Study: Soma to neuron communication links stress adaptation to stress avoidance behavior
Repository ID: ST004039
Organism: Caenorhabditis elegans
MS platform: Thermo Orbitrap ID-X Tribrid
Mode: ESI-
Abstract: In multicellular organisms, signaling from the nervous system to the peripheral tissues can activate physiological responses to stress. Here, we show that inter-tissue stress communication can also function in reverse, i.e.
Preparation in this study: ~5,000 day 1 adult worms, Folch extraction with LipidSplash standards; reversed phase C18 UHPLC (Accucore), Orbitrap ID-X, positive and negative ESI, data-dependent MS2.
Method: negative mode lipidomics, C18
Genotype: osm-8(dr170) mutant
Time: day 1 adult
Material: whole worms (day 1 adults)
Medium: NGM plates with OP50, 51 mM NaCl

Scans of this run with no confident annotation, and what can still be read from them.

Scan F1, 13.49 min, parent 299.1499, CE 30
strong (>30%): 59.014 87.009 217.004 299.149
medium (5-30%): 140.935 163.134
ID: Tentative composition C15H23O6-. This scan alone may not settle the call. The spectrum may be mixed.

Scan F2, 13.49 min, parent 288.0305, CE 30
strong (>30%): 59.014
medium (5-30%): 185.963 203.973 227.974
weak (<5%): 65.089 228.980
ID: Ranked ion formulas (unconfirmed): C11H12Cl2N3O2- (85% of fragment height). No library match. The spectrum may be mixed.

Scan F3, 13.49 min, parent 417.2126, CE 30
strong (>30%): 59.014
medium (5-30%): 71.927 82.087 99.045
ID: Tentative composition C20H33O9-. The spectrum may be mixed.
Peak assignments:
- 99.045 = C5H7O2-
- 59.014 = C2H3O2-

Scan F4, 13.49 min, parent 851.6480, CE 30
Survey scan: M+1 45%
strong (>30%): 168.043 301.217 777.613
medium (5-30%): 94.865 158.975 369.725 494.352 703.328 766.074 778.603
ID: C45H92N2O10P-; most likely C43H89N2O8P as [M+CH3COO]-. No structure assigned.
Peak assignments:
- 777.613 = C42H86N2O8P- loss of C3H6O2
- 301.217 = C20H29O2-
- 168.043 = C4H11NO4P-

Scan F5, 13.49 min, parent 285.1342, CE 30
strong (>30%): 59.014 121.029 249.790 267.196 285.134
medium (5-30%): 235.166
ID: Tentative composition C14H21O6-. The spectrum may be mixed.
Peak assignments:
- 285.134 = C14H21O6- precursor
- 121.029 = C7H5O2-
- 59.014 = C2H3O2-

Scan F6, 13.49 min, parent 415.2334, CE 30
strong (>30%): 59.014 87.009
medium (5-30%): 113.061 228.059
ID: Composition C21H35O8-; not identified further. This scan alone may not settle the call. The spectrum may be mixed.
Peak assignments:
- 113.061 = C6H9O2-
- 87.009 = C3H3O3-
- 59.014 = C2H3O2-

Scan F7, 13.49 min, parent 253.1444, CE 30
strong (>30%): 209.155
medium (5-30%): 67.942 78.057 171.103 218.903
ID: C14H21O4-; most likely C14H22O4 as [M-H]-. No structure assigned. The spectrum may be mixed.
Candidates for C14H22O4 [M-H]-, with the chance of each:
- 26% C=C1C(=O)OC(CCCCCCCC)C1C(=O)O
- 6% 4-methyl-2-octyl-5-oxo-2H-furan-3-carboxylic acid, CCCCCCCCC1OC(=O)C(C)=C1C(=O)O
- 68% other
Peak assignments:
- 209.155 = C13H21O2- loss of CO2
- 171.103 = C9H15O3- loss of C5H6O

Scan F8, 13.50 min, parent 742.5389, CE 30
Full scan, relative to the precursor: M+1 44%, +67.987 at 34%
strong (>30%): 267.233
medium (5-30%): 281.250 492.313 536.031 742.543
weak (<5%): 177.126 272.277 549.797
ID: C41H77NO8P-; most likely C41H78NO8P as [M-H]-. No structure assigned. Class: Glycerophospholipids.
Peak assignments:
- 742.543 = C41H77NO8P- precursor
- 281.250 = C18H33O2-
- 267.233 = C17H31O2-

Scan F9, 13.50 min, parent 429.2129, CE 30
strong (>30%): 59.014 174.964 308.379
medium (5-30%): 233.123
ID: Composition C21H33O9-; not identified further. This scan alone may not settle the call. The spectrum may be mixed.
Peak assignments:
- 59.014 = C2H3O2-

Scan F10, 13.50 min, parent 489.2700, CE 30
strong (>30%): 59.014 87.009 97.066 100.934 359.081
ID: Tentative composition C24H41O10-. This ion alone may not settle the call. The spectrum may be mixed.
Peak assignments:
- 97.066 = C6H9O-
- 87.009 = C3H3O3-
- 59.014 = C2H3O2-

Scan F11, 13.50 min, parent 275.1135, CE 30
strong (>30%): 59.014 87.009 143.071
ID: Tentative composition C12H19O7-. The spectrum may be mixed.
Peak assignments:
- 143.071 = C7H11O3-
- 87.009 = C3H3O3-
- 59.014 = C2H3O2-

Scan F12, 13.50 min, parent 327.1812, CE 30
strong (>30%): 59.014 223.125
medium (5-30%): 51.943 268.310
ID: Tentative composition C17H27O6-. The spectrum may be mixed.
Peak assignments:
- 59.014 = C2H3O2-

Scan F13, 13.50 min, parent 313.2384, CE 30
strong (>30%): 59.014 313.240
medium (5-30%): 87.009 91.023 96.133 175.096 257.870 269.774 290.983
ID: Tentative composition C18H33O4-. This scan alone may not settle the call. The spectrum may be mixed.

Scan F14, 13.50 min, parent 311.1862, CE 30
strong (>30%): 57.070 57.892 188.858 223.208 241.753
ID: Composition C17H27O5-; not identified further. The spectrum may be mixed.

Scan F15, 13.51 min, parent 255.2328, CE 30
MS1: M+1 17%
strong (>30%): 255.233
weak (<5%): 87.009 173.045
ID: Tentative composition C16H31O2-. Possibly formed in the source.

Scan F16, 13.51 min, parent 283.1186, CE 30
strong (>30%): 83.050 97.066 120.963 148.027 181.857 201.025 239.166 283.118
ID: Tentative composition C14H19O6-. This scan alone may not settle the call. The spectrum may be mixed.

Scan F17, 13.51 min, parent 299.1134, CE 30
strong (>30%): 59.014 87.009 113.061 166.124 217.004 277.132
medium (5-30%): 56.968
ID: Composition C14H19O7-; not identified further. This scan alone may not settle the call. The spectrum may be mixed.

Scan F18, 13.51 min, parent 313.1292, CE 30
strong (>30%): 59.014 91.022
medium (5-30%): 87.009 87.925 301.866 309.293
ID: Tentative composition C15H21O7-. This scan alone may not settle the call. The spectrum may be mixed.
Peak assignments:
- 87.009 = C3H3O3-
- 59.014 = C2H3O2-

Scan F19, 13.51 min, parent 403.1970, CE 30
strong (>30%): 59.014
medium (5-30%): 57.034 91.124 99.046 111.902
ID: Tentative composition C19H31O9-. The spectrum may be mixed.
Peak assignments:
- 99.046 = C5H7O2-
- 59.014 = C2H3O2-
- 57.034 = C3H5O-

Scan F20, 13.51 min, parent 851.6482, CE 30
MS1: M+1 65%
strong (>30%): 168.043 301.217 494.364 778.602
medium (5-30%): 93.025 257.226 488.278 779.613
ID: C45H92N2O10P-; most likely C43H89N2O8P as [M+CH3COO]-. No structure assigned. This scan alone may not settle the call.
Peak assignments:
- 778.602 = C45H83N2O6P-•
- 301.217 = C20H29O2-
- 168.043 = C4H11NO4P-

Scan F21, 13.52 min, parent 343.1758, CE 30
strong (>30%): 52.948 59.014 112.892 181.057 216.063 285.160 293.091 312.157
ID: Tentative composition C17H27O7-. The spectrum may be mixed.
Peak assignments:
- 312.157 = C16H24O6-•
- 216.063 = C9H12O6-•
- 59.014 = C2H3O2-

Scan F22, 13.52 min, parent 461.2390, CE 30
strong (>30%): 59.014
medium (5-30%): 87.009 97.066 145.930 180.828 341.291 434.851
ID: Tentative composition C22H37O10-. The spectrum may be mixed.
Peak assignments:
- 97.066 = C6H9O-
- 87.009 = C3H3O3-
- 59.014 = C2H3O2-

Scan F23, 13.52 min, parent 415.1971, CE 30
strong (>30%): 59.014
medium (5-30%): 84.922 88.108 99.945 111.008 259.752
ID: Composition C20H31O9-; not identified further. This scan alone may not settle the call. The spectrum may be mixed.
Peak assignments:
- 111.008 = C5H3O3-
- 59.014 = C2H3O2-

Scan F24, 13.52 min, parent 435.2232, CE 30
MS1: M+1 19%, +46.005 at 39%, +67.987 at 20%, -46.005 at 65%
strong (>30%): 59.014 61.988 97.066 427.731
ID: Composition C20H35O10-; not identified further. This scan alone may not settle the call.
Peak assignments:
- 97.066 = C6H9O-
- 59.014 = C2H3O2-

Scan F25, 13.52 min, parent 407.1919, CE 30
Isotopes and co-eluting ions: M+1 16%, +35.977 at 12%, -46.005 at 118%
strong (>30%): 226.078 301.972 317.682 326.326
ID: Composition C18H31O10-; not identified further. This scan alone may not settle the call. Much of the strong signal is not assigned to this ion.
